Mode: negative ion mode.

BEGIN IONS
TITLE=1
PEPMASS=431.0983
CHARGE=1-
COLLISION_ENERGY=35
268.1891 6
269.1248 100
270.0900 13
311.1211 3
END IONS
Ion formula C21H19O10-; adduct and structure open. This scan alone may not settle the call. Much of the strong signal is not assigned to this ion. tR 47.9 min.

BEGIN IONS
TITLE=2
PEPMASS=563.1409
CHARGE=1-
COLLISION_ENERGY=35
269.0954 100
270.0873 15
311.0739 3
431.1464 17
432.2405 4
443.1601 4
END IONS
Best ion formula, uncertain: C26H27O14-. Another ion of the same compound would help confirm this. tR 47.9 min.

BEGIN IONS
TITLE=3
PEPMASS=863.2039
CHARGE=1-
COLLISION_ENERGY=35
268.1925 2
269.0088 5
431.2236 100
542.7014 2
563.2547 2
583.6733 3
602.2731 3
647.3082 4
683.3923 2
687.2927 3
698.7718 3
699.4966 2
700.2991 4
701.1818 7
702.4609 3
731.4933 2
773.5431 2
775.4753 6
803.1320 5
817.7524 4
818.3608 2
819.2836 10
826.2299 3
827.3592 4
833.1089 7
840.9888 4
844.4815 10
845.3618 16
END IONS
Best ion formula, uncertain: C42H39O20-. tR 47.9 min.
Peak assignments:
m/z 431.2236 C28H31O4-

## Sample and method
Listed for the study as a whole: Petroselinum crispum, blank sample
MS platform: LTQ-FT (Thermo Fisher Scientific)
Sample metadata: organism: Petroselinum crispum; tissue: shoot; treatment: greenhouse grown, 34S labeled
Title: LC-MS analysis of parsley
Accession: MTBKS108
